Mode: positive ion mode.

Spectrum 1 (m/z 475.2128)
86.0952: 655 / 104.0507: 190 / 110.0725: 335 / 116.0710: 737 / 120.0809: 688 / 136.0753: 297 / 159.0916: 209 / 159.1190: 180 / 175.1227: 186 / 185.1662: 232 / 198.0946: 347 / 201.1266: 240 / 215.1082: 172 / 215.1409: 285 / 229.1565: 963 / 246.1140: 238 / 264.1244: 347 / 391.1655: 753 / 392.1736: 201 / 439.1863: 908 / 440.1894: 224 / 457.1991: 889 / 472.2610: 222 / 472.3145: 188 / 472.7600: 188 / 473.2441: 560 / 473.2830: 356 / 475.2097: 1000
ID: Low-mass fragments fit 116.0710 C5H10NO2+, 86.0952 C5H12N+. Commonly read as 86.0952 (leucine or isoleucine immonium), though other structures fit. Tentative formulas, best first: C24H31N2O8+, score 0.09. Retention time: 172 s.

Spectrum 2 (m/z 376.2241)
86.0966: 789 "C5H12N+" / 114.0898: 83 / 116.0706: 370 "C5H10NO2+" / 117.0711: 100 / 120.0814: 346 "C8H10N+" / 129.0661: 102 "C5H9N2O2+" / 129.1019: 121 "C6H13N2O+" / 132.1027: 130 "C6H14NO2+" / 136.0768: 138 "C8H10NO+" / 143.1196: 101 "C7H15N2O+" / 175.1219: 104 / 187.1084: 71 "C8H15N2O3+" / 197.1296: 154 "C10H17N2O2+" / 201.1251: 81 "C9H17N2O3+" / 215.1396: 324 "C10H19N2O3+" / 216.1371: 75 / 233.1677: 184 "C14H21N2O+" / 243.1347: 1000 "C11H19N2O4+" / 244.1362: 472 / 258.1289: 78 "C19H16N+" / 261.1583: 285 "C15H21N2O2+" / 262.1626: 74 / 263.1419: 78 / 356.2157: 79 / 366.7083: 92 / 374.1632: 137 / 374.2290: 661 / 376.2249: 914 "C20H30N3O4+ (precursor)"
ID: Best ion formula, uncertain: C20H30N3O4+. Retention time: 171 s.

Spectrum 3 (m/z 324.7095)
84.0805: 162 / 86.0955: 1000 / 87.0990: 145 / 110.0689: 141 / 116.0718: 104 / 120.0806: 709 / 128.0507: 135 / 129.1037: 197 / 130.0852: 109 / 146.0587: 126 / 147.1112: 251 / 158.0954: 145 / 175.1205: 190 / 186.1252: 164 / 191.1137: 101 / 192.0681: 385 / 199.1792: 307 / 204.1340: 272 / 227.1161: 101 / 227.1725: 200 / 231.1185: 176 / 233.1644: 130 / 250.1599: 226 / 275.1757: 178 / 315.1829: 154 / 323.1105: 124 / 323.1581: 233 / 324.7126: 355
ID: Low-mass fragments fit 116.0718 C5H10NO2+, 86.0955 C5H12N+, 84.0805 C5H10N+. Commonly read as 86.0955 (leucine or isoleucine immonium), 84.0805 (lysine or pipecolate immonium), though other structures fit. Retention time: 169 s.

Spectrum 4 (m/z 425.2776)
84.0801: 103 "C5H10N+" / 86.0957: 313 "C5H12N+" / 110.0701: 100 "C5H8N3+" / 116.0711: 161 "C5H10NO2+" / 120.0797: 94 "C8H10N+" / 130.0845: 104 / 132.0820: 112 "C9H10N+" / 136.0749: 93 / 147.1137: 184 "C6H15N2O2+" / 158.0896: 91 / 159.0926: 301 "C10H11N2+" / 169.1350: 416 "C9H17N2O+" / 183.1145: 105 "C9H15N2O2+" / 183.1527: 208 / 185.1314: 101 / 186.0885: 261 "C7H12N3O3+" / 187.0899: 149 / 197.1294: 310 "C10H17N2O2+" / 211.1465: 202 "C11H19N2O2+" / 213.1248: 803 "C10H17N2O3+" / 214.1258: 109 / 215.1396: 215 "C10H19N2O3+" / 229.1541: 178 "C11H21N2O3+" / 310.2104: 213 / 414.7170: 102 / 423.2354: 384 / 423.7381: 251 / 425.2774: 1000 "C21H37N4O5+ (precursor)"
ID: Best ion formula, uncertain: C21H37N4O5+. A better scan would help confirm this. Retention time: 171 s.

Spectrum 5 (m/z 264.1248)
84.0800: 109 "C5H10N+" / 86.0923: 127 / 88.1040: 59 / 107.0484: 162 "C7H7O+" / 112.0859: 74 / 116.0700: 729 "C5H10NO2+" / 117.0718: 74 / 120.0816: 244 "C8H10N+" / 132.0941: 48 / 142.0455: 59 / 151.1219: 59 / 161.0932: 60 / 166.0846: 65 / 175.0949: 49 / 183.1512: 49 / 190.1430: 63 / 194.1276: 65 / 195.0895: 125 / 216.1461: 54 / 217.1364: 57 / 218.1210: 208 "C13H16NO2+" / 220.1376: 49 / 242.1261: 48 / 249.1630: 82 / 252.0841: 48 / 260.1267: 63 / 260.8163: 48 / 264.1246: 1000 "C14H18NO4+ (precursor)"
ID: Likely formula C14H17NO4 ([M+H]+, ion C14H18NO4+). Retention time: 171 s.

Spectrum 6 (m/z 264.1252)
84.0777: 92 / 86.0965: 70 "C5H12N+" / 105.0741: 48 / 107.0497: 159 "C7H7O+" / 112.0887: 48 / 116.0702: 676 "C5H10NO2+" / 117.0693: 86 "C9H9+" / 120.0807: 212 "C8H10N+" / 129.1093: 104 / 131.0382: 44 / 139.1115: 57 "C9H15O+" / 146.1039: 43 / 166.0928: 115 / 171.1269: 47 / 184.1576: 41 / 191.1223: 44 / 195.0845: 43 / 199.1505: 51 / 205.1215: 51 "C13H17O2+" / 218.1144: 76 / 226.1425: 53 / 232.0823: 43 / 233.1185: 41 / 243.1067: 43 / 245.1379: 75 / 251.0603: 44 / 257.1617: 41 / 264.1245: 1000 "C14H18NO4+ (precursor)"
ID: Best ion formula, uncertain: C14H18NO4+. Retention time: 173 s.

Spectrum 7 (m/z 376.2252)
84.0429: 82 / 84.0803: 98 "C5H10N+" / 86.0951: 388 "C5H12N+" / 116.0697: 203 "C5H10NO2+" / 117.0745: 77 / 120.0830: 479 "C8H10N+" / 129.1032: 183 "C6H13N2O+" / 131.0495: 83 "C9H7O+" / 136.0761: 102 "C8H10NO+" / 143.1192: 125 "C7H15N2O+" / 147.1129: 71 "C6H15N2O2+" / 149.0989: 74 / 157.1335: 90 "C8H17N2O+" / 160.1372: 135 / 197.1291: 68 "C10H17N2O2+" / 201.1300: 68 "C14H17O+" / 202.1237: 83 "C13H16NO+" / 215.1387: 191 "C10H19N2O3+" / 229.1202: 71 "C10H17N2O4+" / 230.1184: 70 "C14H16NO2+" / 243.1345: 576 "C11H19N2O4+" / 244.1324: 285 / 261.1600: 432 "C15H21N2O2+" / 263.1381: 95 "C14H19N2O3+" / 374.1825: 110 / 374.2318: 290 / 374.6936: 71 / 376.2242: 1000 "C20H30N3O4+ (precursor)"
ID: Best ion formula, uncertain: C20H30N3O4+. Retention time: 173 s.
Possible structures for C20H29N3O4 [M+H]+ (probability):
  Leu-Phe-Pro, CC(C)CC(N)C(=O)NC(Cc1ccccc1)C(=O)N1CCCC1C(=O)O: 21%
  Ile-Phe-Pro, CCC(C)C(N)C(=O)NC(Cc1ccccc1)C(=O)N1CCCC1C(=O)O: 15%
  Phe-Leu-Pro, CC(C)CC(NC(=O)C(N)Cc1ccccc1)C(=O)N1CCCC1C(=O)O: 3%
  Phe-Ile-Pro, CCC(C)C(NC(=O)C(N)Cc1ccccc1)C(=O)N1CCCC1C(=O)O: 3%
  other: 58%

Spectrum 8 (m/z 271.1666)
86.0960: 304 "C5H12N+" / 87.0529: 45 / 93.0159: 43 / 98.0260: 43 "C4H4NO2+" / 105.0652: 39 / 112.0771: 237 "C6H10NO+" / 116.0711: 1000 "C5H10NO2+" / 117.0740: 38 / 121.0825: 38 / 125.0244: 37 / 128.1072: 58 "C7H14NO+" / 129.1062: 38 / 132.0800: 55 "C9H10N+" / 140.0699: 242 "C7H10NO2+" / 142.0705: 39 / 146.0255: 37 / 147.1142: 78 "C6H15N2O2+" / 155.0739: 42 / 157.1053: 41 / 170.0622: 38 / 175.1233: 49 "C11H15N2+" / 178.0565: 51 / 182.1158: 39 / 197.1380: 40 / 202.1290: 41 / 229.0133: 47 / 252.1569: 41 / 265.1519: 42
ID: Likely formula C13H22N2O4 ([M+H]+, ion C13H23N2O4+). Class: Carboxylic acids and derivatives. Retention time: 169 s.
Possible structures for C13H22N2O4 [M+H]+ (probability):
  CC(=O)NC(CC(C)C)C(=O)N1CCCC1C(=O)O: 19%
  other: 81%

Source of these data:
Organism or sample type: Mus musculus
Acquired on: maXis
Preparation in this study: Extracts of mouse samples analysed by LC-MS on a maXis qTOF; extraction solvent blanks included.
Sample metadata: genotype: Rag1 knockout; model: MUP-uPA
Title: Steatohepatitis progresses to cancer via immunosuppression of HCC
Keywords: HCC, NAFLD, NASH
MassIVE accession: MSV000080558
